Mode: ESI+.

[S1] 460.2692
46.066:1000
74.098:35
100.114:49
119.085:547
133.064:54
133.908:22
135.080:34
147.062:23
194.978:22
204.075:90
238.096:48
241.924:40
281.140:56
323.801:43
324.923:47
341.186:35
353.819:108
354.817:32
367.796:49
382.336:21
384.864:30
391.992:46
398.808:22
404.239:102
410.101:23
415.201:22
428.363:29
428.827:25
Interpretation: By mass alone: 119.085 C9H11+, 46.066 C2H8N+.

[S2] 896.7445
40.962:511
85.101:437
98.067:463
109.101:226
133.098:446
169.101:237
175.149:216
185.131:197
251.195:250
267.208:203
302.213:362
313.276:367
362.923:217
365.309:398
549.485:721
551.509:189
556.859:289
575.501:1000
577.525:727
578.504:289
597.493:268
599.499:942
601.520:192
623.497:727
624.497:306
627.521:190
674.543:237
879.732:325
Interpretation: By mass alone: 169.101 C13H13+, 109.101 C8H13+, 85.101 C6H13+.

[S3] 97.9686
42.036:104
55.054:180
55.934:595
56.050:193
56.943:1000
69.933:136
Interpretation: Reads as inorganic or metal-containing ion.

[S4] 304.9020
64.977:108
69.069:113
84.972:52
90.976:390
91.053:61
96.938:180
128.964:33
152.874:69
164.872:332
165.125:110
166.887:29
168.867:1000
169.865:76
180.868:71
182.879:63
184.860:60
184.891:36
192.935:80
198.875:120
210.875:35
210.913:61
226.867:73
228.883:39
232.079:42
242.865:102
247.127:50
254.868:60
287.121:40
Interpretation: Reads as inorganic or metal-containing ion.

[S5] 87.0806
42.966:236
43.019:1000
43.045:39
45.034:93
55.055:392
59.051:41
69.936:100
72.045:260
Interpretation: Mass differences fit CH4O to 55.055. By mass alone: 55.055 C4H7+.

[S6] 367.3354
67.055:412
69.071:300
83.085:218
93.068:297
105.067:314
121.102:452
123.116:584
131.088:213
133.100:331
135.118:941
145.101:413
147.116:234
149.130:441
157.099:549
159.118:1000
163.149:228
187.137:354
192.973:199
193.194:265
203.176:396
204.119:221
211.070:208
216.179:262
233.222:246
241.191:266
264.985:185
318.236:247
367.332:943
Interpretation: By mass alone: 147.116 C11H15+, 145.101 C11H13+, 123.116 C9H15+, 83.085 C6H11+.

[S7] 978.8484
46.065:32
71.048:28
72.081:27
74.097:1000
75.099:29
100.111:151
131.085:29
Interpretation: Best ion formula, uncertain: C63H112NO6+. Class: Glycerolipids.

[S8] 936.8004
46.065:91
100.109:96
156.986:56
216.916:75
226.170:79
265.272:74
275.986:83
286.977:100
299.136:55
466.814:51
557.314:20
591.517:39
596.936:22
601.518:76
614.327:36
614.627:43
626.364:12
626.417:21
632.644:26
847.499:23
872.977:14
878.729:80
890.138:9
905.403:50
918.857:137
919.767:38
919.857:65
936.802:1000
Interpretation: Best ion formula, uncertain: C60H106NO6+.

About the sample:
Species: Homo sapiens
MS platform: 6545 Q-TOF LC/MS
Study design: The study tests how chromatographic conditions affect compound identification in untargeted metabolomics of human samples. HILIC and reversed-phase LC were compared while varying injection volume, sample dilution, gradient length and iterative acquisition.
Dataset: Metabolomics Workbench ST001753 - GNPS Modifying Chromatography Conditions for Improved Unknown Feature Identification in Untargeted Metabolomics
Tags: GNPS
